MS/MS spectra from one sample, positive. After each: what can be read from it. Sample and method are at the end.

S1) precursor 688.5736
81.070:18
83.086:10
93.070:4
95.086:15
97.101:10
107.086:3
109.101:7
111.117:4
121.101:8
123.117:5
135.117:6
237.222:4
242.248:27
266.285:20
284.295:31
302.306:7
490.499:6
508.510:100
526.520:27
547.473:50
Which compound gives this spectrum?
Tentatively the lipid HexCer 33:0;O2 (C39H77NO8, [M+H]+). tR 679 s.
Peaks: 81.070 = C6H9+ | 83.086 = C6H11+ | 93.070 = C7H9+ | 95.086 = C7H11+ | 97.101 = C7H13+ | 109.101 = C8H13+ | 121.101 = C9H13+ | 123.117 = C9H15+ | 135.117 = C10H15+ | 237.222 = C16H29O+ | 242.248 = C15H32NO+ | 266.285 = C18H36N+ | 284.295 = C18H38NO+ | 302.306 = C18H40NO2+ | 490.499 = C33H64NO+ | 508.510 = C33H66NO2+ | 526.520 = C33H68NO3+

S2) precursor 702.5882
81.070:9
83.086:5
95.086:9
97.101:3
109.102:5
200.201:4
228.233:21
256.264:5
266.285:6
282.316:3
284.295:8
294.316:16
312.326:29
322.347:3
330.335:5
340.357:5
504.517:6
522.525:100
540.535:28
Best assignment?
Tentatively the lipid HexCer 34:0;O2 (C40H79NO8, [M+H]+). tR 743 s.
Peaks: 81.070 = C6H9+ | 83.086 = C6H11+ | 95.086 = C7H11+ | 109.102 = C8H13+ | 200.201 = C12H26NO+ | 228.233 = C14H30NO+ | 256.264 = C16H34NO+ | 266.285 = C18H36N+ | 284.295 = C18H38NO+ | 294.316 = C20H40N+ | 312.326 = C20H42NO+ | 340.357 = C22H46NO+ | 522.525 = C34H68NO2+ | 540.535 = C34H70NO3+

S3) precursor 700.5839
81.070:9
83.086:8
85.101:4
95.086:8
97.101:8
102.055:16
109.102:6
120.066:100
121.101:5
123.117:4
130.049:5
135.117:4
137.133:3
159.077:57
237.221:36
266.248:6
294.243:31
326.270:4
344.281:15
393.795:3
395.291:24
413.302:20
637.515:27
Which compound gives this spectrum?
Small ions: 159.077 C6H11N2O3+, 121.101 C9H13+, 120.066 C4H10NO3+, 109.102 C8H13+, 102.055 C4H8NO2+, 97.101 C7H13+, 95.086 C7H11+, 83.086 C6H11+, 81.070 C6H9+. Tentative formulas, best first: C39H78N3O7+ (score 0.38, explains 91%). tR 754 s.

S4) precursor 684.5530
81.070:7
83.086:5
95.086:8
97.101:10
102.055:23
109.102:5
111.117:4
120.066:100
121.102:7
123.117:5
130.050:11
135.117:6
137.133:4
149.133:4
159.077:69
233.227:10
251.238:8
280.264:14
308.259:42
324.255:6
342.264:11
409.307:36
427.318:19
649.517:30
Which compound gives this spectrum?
Best ion formula, uncertain: C38H74N3O7+. tR 725 s.
Peaks: 81.070 = C6H9+ | 83.086 = C6H11+ | 95.086 = C7H11+ | 97.101 = C7H13+ | 102.055 = C4H8NO2+ | 109.102 = C8H13+ | 120.066 = C4H10NO3+ | 121.102 = C9H13+ | 123.117 = C9H15+ | 130.050 = C5H8NO3+ | 135.117 = C10H15+ | 137.133 = C10H17+ | 149.133 = C11H17+ | 159.077 = C6H11N2O3+ | 233.227 = C17H29+ | 251.238 = C17H31O+ | 280.264 = C18H34NO+ | 308.259 = C19H34NO2+ | 324.255 = C19H34NO3+ | 342.264 = C19H36NO4+ | 409.307 = C23H41N2O4+ | 427.318 = C23H43N2O5+ | 649.517 = C38H69N2O6+ (loss of H2O + NH3)

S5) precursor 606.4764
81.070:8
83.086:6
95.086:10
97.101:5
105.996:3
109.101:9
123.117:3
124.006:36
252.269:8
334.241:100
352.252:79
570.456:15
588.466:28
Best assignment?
C33H68NO6S+; most likely C33H67NO6S as [M+H]+. No structure assigned. Class: Fatty Acyls. tR 785 s.
Possible structures for C33H67NO6S [M+H]+ (probability): CC(C)CCCCCCCCCCCC(O)C(=O)NC(CS(=O)(=O)O)C(O)CCCCCCCCCCCC(C)C (in silico): 0.07 | CCCCCCCCCCCCCCC(O)C(=O)NC(CS(=O)(=O)O)C(O)CCCCCCCCCCCCCC: 0.04 | other: 0.89
Peaks: 81.070 = C6H9+ | 83.086 = C6H11+ | 95.086 = C7H11+ | 97.101 = C7H13+ | 109.101 = C8H13+ | 124.006 = C2H6NO3S+ | 252.269 = C17H34N+ | 334.241 = C17H36NO3S+ | 352.252 = C17H38NO4S+ | 570.456 = C33H64NO4S+ (loss of 2 H2O) | 588.466 = C33H66NO5S+ (loss of H2O)

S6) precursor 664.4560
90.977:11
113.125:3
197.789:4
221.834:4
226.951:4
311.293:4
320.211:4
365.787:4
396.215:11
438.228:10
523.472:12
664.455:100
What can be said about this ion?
Best ion formula, uncertain: C42H64O4P+. The selected precursor is its M+1 isotope peak. tR 786 s.

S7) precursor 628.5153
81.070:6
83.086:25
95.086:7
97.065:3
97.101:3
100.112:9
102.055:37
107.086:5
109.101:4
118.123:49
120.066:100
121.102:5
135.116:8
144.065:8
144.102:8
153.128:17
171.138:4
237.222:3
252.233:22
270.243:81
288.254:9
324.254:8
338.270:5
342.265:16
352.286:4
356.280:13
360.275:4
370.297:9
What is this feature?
C36H70NO7+; most likely C36H69NO7 as [M+H]+. No structure assigned. tR 720 s.
Possible structures for C36H69NO7 [M+H]+ (probability): CCCCCCCC(O)CC(=O)OC(CCCCCCC)CC(=O)OC(CCCCCCC)CC(=O)NC(CO)CC(C)C (in silico): 0.16 | other: 0.84
Peaks: 81.070 = C6H9+ | 83.086 = C6H11+ | 95.086 = C7H11+ | 100.112 = C6H14N+ | 102.055 = C4H8NO2+ | 107.086 = C8H11+ | 118.123 = C6H16NO+ | 120.066 = C4H10NO3+ | 121.102 = C9H13+ | 135.116 = C10H15+ | 144.065 = C6H10NO3+ | 144.102 = C7H14NO2+ | 153.128 = C10H17O+ | 252.233 = C16H30NO+ | 270.243 = C16H32NO2+ | 288.254 = C16H34NO3+ | 324.254 = C19H34NO3+ | 338.270 = C20H36NO3+ | 342.265 = C19H36NO4+ | 356.280 = C20H38NO4+ | 360.275 = C19H38NO5+ | 370.297 = C21H40NO4+

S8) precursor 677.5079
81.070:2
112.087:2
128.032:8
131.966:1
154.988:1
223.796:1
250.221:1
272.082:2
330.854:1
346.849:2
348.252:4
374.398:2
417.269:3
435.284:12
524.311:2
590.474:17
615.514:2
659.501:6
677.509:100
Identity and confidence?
C37H70N2NaO7+; most likely C37H70N2O7 as [M+Na]+. No structure assigned. tR 734 s.
Possible structures for C37H70N2O7 [M+Na]+ (probability): CC(C)CCCCCCCCCCCC(=O)OC(CCCCCCCCCCCC(C)C)CC(=O)NCC(=O)NC(CO)C(=O)O: 0.50 | NAGlySer 15:0/17:0, CCCCCCCCCCCCCCC(=O)OC(CCCCCCCC)CCCCCCCC(=O)NCC(=O)NC(CO)C(=O)O: 0.11 | CCCC(C)CCCCCCCCCC(CC(=O)NCC(=O)NC(CO)C(=O)O)OC(=O)CCCCCCCCCCCC(C)C: 0.04 | other: 0.35
Peaks: 81.070 = C6H9+ | 128.032 = C3H7NNaO3+ | 348.252 = C19H35NNaO3+ | 435.284 = C22H40N2NaO5+ | 677.509 = C37H70N2NaO7+ (precursor)

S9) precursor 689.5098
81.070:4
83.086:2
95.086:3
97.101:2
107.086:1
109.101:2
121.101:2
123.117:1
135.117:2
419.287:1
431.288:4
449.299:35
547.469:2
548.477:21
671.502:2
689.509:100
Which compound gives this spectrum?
C38H70N2NaO7+; most likely C38H70N2O7 as [M+Na]+. No structure assigned. This ion alone may not settle the call. tR 725 s.
Peaks: 81.070 = C6H9+ | 83.086 = C6H11+ | 95.086 = C7H11+ | 97.101 = C7H13+ | 109.101 = C8H13+ | 121.101 = C9H13+ | 135.117 = C10H15+ | 431.288 = C23H40N2NaO4+ | 449.299 = C23H42N2NaO5+ | 689.509 = C38H70N2NaO7+ (precursor)

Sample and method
Instrument: Q Exactive
Run type: blank
Title: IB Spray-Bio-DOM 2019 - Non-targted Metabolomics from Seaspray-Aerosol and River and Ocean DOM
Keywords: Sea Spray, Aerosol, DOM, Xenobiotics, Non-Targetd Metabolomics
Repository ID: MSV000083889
